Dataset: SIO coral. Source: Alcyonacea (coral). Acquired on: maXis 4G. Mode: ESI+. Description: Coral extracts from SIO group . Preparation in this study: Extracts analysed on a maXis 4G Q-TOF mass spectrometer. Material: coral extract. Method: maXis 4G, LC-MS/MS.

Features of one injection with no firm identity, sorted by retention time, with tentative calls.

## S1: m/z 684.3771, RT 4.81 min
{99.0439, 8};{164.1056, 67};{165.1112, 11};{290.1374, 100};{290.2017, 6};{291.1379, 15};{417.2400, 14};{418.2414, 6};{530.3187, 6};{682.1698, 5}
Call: Tentatively Lyngbyapeptin D, COC(C)=CC(=O)N(C)C(Cc1ccc(OC)cc1)C(=O)N(C)C(CC(C)C)C(=O)N(C)C(C(=O)N1CCCC1c1nccs1)C(C)C or a related isomer (C36H53N5O6S, [M+H]+).
Annotated peaks: 290.1374: C16H20NO4+ | 164.1056: C10H14NO+ | 99.0439: C5H7O2+
Ranked candidates for C36H53N5O6S [M+H]+: Lyngbyapeptin D, COC(C)=CC(=O)N(C)C(Cc1ccc(OC)cc1)C(=O)N(C)C(CC(C)C)C(=O)N(C)C(C(=O)N1CCCC1c1nccs1)C(C)C 41% | something else 59%

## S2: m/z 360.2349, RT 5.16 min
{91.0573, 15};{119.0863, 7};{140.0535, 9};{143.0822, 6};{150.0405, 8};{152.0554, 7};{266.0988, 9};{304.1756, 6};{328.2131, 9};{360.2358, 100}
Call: Ion formula probably C22H34NOS+.

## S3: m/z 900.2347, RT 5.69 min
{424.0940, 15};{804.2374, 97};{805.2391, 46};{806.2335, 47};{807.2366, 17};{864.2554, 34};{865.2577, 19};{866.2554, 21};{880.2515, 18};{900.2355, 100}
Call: Ion formula probably C38H53Cl2N3NaO12S2+. Another ion of the same compound would help confirm this.
Annotated peaks: 900.2355: C38H53Cl2N3NaO12S2+ (precursor) | 865.2577: C38H53ClN3NaO12S2+• | 864.2554: C38H52ClN3NaO12S2+ loss of HCl

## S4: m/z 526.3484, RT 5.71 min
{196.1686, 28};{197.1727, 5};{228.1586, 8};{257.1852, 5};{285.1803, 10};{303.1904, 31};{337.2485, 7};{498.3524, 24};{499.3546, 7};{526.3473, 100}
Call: Ion formula probably C27H48N3O7+.
Annotated peaks: 526.3473: C27H48N3O7+ (precursor) | 498.3524: C26H48N3O6+ loss of CO | 337.2485: C19H33N2O3+ loss of C8H15NO4 | 303.1904: C14H27N2O5+ | 285.1803: C14H25N2O4+ | 257.1852: C13H25N2O3+ | 228.1586: C12H22NO3+ | 196.1686: C12H22NO+

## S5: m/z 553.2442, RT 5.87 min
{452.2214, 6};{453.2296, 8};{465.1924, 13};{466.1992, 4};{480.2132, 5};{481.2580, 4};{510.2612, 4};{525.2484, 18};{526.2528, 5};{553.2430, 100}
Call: Neutral losses: CO to 525.2484.

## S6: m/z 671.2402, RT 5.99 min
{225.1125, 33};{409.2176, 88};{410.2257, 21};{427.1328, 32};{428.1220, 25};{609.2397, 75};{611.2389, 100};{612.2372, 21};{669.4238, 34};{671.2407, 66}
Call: Not annotated.

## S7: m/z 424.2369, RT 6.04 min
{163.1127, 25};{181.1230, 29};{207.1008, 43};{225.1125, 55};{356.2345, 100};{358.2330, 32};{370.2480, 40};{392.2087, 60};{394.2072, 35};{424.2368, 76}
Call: Likely Columbamide C, COCC(CO)N(C)C(=O)CCC=CCCCCC(Cl)CCCCCCCl or a close isomer (C21H39Cl2NO3, [M+H]+).

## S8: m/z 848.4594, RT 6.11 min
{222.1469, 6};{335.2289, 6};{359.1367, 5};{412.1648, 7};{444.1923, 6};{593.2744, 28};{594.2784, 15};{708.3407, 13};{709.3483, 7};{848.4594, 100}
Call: C44H67N5NaO8S+; most likely C44H67N5O8S as [M+Na]+. No structure assigned. Another ion of the same compound would help confirm this.

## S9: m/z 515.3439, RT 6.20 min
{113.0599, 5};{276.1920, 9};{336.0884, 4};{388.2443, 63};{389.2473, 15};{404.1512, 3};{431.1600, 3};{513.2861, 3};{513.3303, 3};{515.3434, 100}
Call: C28H48N2NaO5+; most likely C28H48N2O5 as [M+Na]+. No structure assigned. Likely class: Carboxylic acids and derivatives.
Annotated peaks: 515.3434: C28H48N2NaO5+ (precursor) | 388.2443: C21H35NNaO4+ loss of C7H13NO | 276.1920: C15H27NNaO2+ | 113.0599: C6H9O2+
Ranked candidates for C28H48N2O5 [M+Na]+: Kanamienamide, CCC(=CC(=O)N(C)C=CCCCC1CCC(C)CC(C)C(=O)N(C)C(CC(C)C)C(=O)O1)OC 48% | something else 52%

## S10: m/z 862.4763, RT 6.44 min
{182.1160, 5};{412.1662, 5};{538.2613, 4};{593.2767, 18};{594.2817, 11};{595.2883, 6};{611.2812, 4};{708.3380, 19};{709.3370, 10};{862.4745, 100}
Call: C45H69N5NaO8S+; most likely C45H69N5O8S as [M+Na]+. No structure assigned. Another ion of the same compound would help confirm this.

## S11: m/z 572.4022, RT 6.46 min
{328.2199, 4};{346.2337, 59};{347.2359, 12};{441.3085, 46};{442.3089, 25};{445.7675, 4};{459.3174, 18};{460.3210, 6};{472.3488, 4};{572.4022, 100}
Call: Ion formula probably C31H55N3NaO5+.
Annotated peaks: 572.4022: C31H55N3NaO5+ (precursor) | 472.3488: C26H47N3NaO3+ loss of C5H8O2 | 459.3174: C25H44N2NaO4+ loss of C6H11NO | 441.3085: C25H42N2NaO3+ loss of C6H13NO2 | 328.2199: C14H31N3NaO4+

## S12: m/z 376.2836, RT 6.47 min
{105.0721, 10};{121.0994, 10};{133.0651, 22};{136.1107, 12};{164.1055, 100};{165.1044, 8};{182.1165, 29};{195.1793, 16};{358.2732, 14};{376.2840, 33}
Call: Neutral losses: H2O to 358.2732.

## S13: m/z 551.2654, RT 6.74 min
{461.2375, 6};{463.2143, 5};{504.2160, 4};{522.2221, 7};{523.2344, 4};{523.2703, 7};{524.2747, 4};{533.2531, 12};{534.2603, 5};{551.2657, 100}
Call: Neutral losses: H2O to 533.2531, CO to 523.2703, C2H4 to 523.2344.

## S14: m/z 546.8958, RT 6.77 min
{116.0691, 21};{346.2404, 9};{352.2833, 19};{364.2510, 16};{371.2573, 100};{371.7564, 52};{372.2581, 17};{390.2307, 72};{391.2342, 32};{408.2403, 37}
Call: Unassigned.

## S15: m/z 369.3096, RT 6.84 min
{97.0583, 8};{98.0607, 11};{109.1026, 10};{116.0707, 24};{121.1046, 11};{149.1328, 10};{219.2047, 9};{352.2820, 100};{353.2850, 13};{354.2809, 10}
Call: C21H41N2O3+; most likely C21H40N2O3 as [M+H]+. No structure assigned.
Annotated peaks: 352.2820: C21H38NO3+ loss of NH3 | 149.1328: C11H17+ | 116.0707: C5H10NO2+ | 98.0607: C5H8NO+

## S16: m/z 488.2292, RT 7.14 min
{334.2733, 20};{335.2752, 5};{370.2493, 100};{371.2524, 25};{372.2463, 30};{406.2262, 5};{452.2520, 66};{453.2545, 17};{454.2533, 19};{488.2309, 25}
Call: Likely Columbamide A, COCC(COC(C)=O)N(C)C(=O)CCC=CCCCCC(Cl)CCCCCCCl or a close isomer (C23H41Cl2NO4, [M+Na]+).
Annotated peaks: 488.2309: C23H41Cl2NNaO4+ (precursor) | 452.2520: C23H40ClNNaO4+ loss of HCl | 406.2262: C21H38Cl2NO2+ loss of C2H3NaO2 | 370.2493: C21H37ClNO2+ loss of C2H4ClNaO2 | 334.2733: C21H36NO2+ loss of C2H5Cl2NaO2
Ranked candidates for C23H41Cl2NO4 [M+Na]+: Columbamide A, COCC(COC(C)=O)N(C)C(=O)CCC=CCCCCC(Cl)CCCCCCCl 38% | something else 62%

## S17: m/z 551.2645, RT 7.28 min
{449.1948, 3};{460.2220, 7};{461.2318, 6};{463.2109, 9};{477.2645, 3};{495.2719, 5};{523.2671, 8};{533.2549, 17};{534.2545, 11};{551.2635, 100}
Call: Ion formula probably C33H35N4O4+.
Annotated peaks: 551.2635: C33H35N4O4+ (precursor) | 533.2549: C33H33N4O3+ loss of H2O | 523.2671: C32H35N4O3+ loss of CO | 495.2719: C31H35N4O2+ loss of C2O2 | 477.2645: C31H33N4O+ loss of C2H2O3 | 463.2109: C29H27N4O2+ loss of C4H8O2 | 461.2318: C30H29N4O+ loss of C3H6O3 | 460.2220: C27H30N3O4+ loss of C6H5N | 449.1948: C28H25N4O2+ loss of C5H10O2

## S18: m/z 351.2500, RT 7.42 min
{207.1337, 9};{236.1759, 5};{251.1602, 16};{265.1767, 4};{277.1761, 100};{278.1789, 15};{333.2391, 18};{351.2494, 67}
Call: Ion formula probably C19H36NaO4+.
Annotated peaks: 351.2494: C19H36NaO4+ (precursor) | 333.2391: C19H34NaO3+ loss of H2O | 277.1761: C15H26NaO3+ loss of C4H10O | 265.1767: C14H26NaO3+ loss of C5H10O | 251.1602: C13H24NaO3+ loss of C6H12O

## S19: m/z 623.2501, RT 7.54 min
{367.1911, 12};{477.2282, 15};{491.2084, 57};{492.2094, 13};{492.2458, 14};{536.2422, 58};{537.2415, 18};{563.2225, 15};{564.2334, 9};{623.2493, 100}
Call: Ion formula probably C35H35N4O7+.
Annotated peaks: 623.2493: C35H35N4O7+ (precursor) | 536.2422: C34H34NO5+ loss of CHN3O2 | 491.2084: C30H27N4O3+ loss of C5H8O4
Ranked candidates for C35H34N4O7 [M+H]+: C=CC1=C(C)C2=NC1=CC1=NC(=CC3=NC4=C(C5=NC(=C2)C(C)C5CCC(=O)O)C(O)(C(=O)OC)OC(=O)C4=C3C)C(CC)=C1C (in silico) 12% | something else 88%

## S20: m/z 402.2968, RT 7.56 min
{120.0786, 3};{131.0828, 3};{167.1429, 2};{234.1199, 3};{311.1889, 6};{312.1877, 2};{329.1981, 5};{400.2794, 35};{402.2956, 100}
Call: Ion formula probably C23H41NNaO3+.

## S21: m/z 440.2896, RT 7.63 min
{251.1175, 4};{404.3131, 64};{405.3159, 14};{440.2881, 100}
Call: C23H44ClNNaO3+; most likely C23H44ClNO3 as [M+Na]+. No structure assigned.
Annotated peaks: 440.2881: C23H44ClNNaO3+ (precursor) | 404.3131: C23H43NNaO3+ loss of HCl | 251.1175: C13H21ClNaO+ loss of C10H23NO2
Ranked candidates for C23H44ClNO3 [M+Na]+: Columbamide H, CCCCCCCCC(Cl)CCCCC=CCCC(=O)N(C)C(CO)COC 26% | methyl 3-chloro-2-hydroxyiminodocosanoate, CCCCCCCCCCCCCCCCCCCC(Cl)C(=NO)C(=O)OC 4% | something else 70%

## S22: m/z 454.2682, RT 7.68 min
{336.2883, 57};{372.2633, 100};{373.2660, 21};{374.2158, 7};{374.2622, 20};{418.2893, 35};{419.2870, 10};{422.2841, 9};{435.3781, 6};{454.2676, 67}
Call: C23H42ClNNaO4+; most likely C23H42ClNO4 as [M+Na]+. No structure assigned. Another ion of the same compound would help confirm this.
Annotated peaks: 454.2676: C23H42ClNNaO4+ (precursor) | 418.2893: C23H41NNaO4+ loss of HCl | 336.2883: C21H38NO2+ loss of C2H4ClNaO2

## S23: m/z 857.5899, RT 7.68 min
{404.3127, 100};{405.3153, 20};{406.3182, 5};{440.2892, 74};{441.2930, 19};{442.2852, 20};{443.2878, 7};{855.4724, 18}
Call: Ion formula probably C46H88Cl2N2NaO6+. Another ion of the same compound would help confirm this.

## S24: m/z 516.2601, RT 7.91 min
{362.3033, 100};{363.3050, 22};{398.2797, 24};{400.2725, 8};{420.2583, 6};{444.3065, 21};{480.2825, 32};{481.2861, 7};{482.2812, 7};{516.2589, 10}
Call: C25H45Cl2NNaO4+; most likely C25H45Cl2NO4 as [M+Na]+. No structure assigned.
Annotated peaks: 516.2589: C25H45Cl2NNaO4+ (precursor) | 480.2825: C25H44ClNNaO4+ loss of HCl
Ranked candidates for C25H45Cl2NO4 [M+Na]+: Columbamide F, COCC(COC(C)=O)N(C)C(=O)CCC=CCCCCC(Cl)CCCCCCCCCl 43% | something else 57%

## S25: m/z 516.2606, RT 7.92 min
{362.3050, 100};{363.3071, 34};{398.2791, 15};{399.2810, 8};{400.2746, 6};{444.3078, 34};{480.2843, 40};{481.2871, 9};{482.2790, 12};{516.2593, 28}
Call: C25H45Cl2NNaO4+; most likely C25H45Cl2NO4 as [M+Na]+. No structure assigned.
Annotated peaks: 516.2593: C25H45Cl2NNaO4+ (precursor) | 480.2843: C25H44ClNNaO4+ loss of HCl | 362.3050: C23H40NO2+ loss of C2H5Cl2NaO2
Ranked candidates for C25H45Cl2NO4 [M+Na]+: Columbamide F, COCC(COC(C)=O)N(C)C(=O)CCC=CCCCCC(Cl)CCCCCCCCCl 43% | something else 57%

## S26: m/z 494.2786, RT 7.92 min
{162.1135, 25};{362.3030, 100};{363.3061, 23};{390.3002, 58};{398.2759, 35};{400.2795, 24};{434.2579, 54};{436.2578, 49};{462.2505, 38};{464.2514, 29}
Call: Tentatively Columbamide F, COCC(COC(C)=O)N(C)C(=O)CCC=CCCCCC(Cl)CCCCCCCCCl or a related isomer (C25H45Cl2NO4, [M+H]+).

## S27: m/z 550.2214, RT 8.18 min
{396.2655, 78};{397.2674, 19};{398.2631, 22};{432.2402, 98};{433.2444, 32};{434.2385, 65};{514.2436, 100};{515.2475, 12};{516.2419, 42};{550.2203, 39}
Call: Tentatively Columbamide G, COCC(COC(C)=O)N(C)C(=O)CCC=CCCCCC(Cl)CCCCCCCC(Cl)Cl or a related isomer (C25H44Cl3NO4, [M+Na]+). A better scan would help confirm this.
Annotated peaks: 550.2203: C25H44Cl3NNaO4+ (precursor) | 514.2436: C25H43Cl2NNaO4+ loss of HCl | 396.2655: C23H39ClNO2+ loss of C2H5Cl2NaO2
Ranked candidates for C25H44Cl3NO4 [M+Na]+: Columbamide G, COCC(COC(C)=O)N(C)C(=O)CCC=CCCCCC(Cl)CCCCCCCC(Cl)Cl 61% | something else 39%

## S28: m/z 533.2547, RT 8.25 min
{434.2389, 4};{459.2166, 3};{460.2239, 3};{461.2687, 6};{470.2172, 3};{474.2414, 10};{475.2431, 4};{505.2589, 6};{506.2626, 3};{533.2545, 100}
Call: Ion formula probably C33H33N4O3+. A better scan would help confirm this.

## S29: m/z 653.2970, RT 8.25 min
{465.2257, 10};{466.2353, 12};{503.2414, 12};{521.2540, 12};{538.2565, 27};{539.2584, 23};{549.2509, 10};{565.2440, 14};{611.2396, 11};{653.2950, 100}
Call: C37H41N4O7+; most likely C37H40N4O7 as [M+H]+. No structure assigned. A better scan would help confirm this.
Annotated peaks: 653.2950: C37H41N4O7+ (precursor) | 565.2440: C33H33N4O5+ loss of C4H8O2 | 549.2509: C35H35NO5+• | 539.2584: C29H37N3O7+• | 538.2565: C34H36NO5+ loss of C3H5N3O2 | 521.2540: C32H33N4O3+ loss of C5H8O4 | 466.2353: C31H32NO3+ loss of C6H9N3O4

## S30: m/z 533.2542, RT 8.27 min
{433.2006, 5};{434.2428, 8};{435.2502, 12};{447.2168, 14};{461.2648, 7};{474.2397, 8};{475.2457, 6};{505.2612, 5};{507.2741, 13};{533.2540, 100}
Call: Ion formula probably C33H33N4O3+. A better scan would help confirm this.
